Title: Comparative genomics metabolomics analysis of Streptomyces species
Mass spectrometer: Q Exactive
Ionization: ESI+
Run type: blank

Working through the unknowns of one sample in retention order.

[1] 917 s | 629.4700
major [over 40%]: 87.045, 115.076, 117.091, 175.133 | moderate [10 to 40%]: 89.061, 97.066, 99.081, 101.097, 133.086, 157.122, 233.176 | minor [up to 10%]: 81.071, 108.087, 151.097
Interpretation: Small ions: 151.097 C6H15O4+, 133.086 C6H13O3+, 117.091 C6H13O2+, 115.076 C6H11O2+, 101.097 C6H13O+, 99.081 C6H11O+, 97.066 C6H9O+, 87.045 C4H7O2+.

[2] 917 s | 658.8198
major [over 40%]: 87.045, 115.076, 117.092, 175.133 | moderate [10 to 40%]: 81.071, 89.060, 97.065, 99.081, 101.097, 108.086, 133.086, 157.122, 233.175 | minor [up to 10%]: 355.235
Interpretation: Small ions: 157.122 C9H17O2+, 133.086 C6H13O3+, 117.092 C6H13O2+, 115.076 C6H11O2+, 101.097 C6H13O+, 99.081 C6H11O+, 97.065 C6H9O+, 89.060 C4H9O2+, 87.045 C4H7O2+. Possible markers: 133.086 (polyethylene glycol unit), 89.060 (polyethylene glycol unit).

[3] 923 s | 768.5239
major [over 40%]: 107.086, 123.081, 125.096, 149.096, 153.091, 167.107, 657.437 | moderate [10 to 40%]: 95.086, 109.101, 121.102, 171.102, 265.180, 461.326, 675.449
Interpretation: Small ions: 171.102 C9H15O3+, 149.096 C10H13O+, 125.096 C8H13O+, 123.081 C8H11O+, 121.102 C9H13+, 109.101 C8H13+, 107.086 C8H11+, 95.086 C7H11+.

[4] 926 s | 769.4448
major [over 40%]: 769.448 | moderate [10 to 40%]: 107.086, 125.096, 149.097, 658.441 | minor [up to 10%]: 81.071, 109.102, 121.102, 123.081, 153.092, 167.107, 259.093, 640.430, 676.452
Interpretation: Small ions: 153.092 C9H13O2+, 149.097 C10H13O+, 125.096 C8H13O+, 123.081 C8H11O+, 121.102 C9H13+, 109.102 C8H13+, 107.086 C8H11+, 81.071 C6H9+.

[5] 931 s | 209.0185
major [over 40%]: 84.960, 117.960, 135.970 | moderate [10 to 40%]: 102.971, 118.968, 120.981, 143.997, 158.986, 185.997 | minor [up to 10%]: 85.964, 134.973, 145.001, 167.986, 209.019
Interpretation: Reads as inorganic or metal-containing ion. Confidence 0.65.

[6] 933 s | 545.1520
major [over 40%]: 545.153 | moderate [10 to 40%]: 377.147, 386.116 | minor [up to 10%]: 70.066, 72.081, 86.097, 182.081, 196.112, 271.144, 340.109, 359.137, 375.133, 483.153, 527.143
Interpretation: Tentative formulas, best first: C25H29N4O6S2+, score 0.13. Mass differences fit H2O to 527.143. Small ions: 86.097 C5H12N+, 72.081 C4H10N+, 70.066 C4H8N+. Possible markers: 70.066 (proline immonium).

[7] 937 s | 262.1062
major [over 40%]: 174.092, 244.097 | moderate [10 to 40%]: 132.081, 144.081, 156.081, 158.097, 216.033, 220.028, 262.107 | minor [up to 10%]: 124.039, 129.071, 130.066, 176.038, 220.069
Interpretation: Ion C14H16NO4+, likely [M+H]+ of C14H15NO4; structure open. Confidence 0.72.
Peaks:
  124.039 C6H6NO2+
  129.071 C10H9+
  130.066 C9H8N+
  132.081 C9H10N+
  144.081 C10H10N+
  156.081 C11H10N+
  158.097 C11H12N+
  174.092 C11H12NO+ (C3H4O3 lost)
  244.097 C14H14NO3+ (H2O lost)
  262.107 C14H16NO4+ precursor

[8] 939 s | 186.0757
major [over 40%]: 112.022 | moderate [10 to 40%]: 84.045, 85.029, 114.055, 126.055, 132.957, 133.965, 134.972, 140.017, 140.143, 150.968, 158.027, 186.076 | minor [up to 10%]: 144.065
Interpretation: Ion formula C8H12NO4+; adduct and structure open. This scan alone may not settle the call. Much of the strong signal is not assigned to this ion.

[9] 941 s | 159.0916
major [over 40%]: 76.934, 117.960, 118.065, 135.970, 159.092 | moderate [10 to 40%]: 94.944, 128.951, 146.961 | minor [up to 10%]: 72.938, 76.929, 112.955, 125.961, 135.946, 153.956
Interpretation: Tentative composition C10H11N2+. Much of the strong signal is not assigned to this ion.

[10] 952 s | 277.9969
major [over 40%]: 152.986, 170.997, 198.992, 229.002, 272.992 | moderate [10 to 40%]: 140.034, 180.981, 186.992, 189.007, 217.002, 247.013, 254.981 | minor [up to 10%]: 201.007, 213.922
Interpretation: Probably not a sample metabolite as such: calcium adduct ion, CaC10H8NO6+. Confidence 0.84.

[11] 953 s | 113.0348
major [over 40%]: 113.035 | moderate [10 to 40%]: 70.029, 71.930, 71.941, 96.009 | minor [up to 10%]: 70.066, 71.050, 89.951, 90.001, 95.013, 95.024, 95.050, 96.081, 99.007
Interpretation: Ion C4H5N2O2+, likely [M+H]+ of C4H4N2O2; structure open.

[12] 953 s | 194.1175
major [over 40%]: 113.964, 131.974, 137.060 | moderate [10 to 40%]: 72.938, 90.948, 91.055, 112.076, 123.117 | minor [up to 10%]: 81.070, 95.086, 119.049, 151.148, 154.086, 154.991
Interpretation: Ion formula C11H16NO2+; adduct and structure open. Much of the strong signal is not assigned to this ion.

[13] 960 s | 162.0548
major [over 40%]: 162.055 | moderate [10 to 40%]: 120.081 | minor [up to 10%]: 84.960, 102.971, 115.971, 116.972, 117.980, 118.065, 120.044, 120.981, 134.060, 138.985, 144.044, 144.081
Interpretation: Ion formula C9H8NO2+; adduct and structure open.
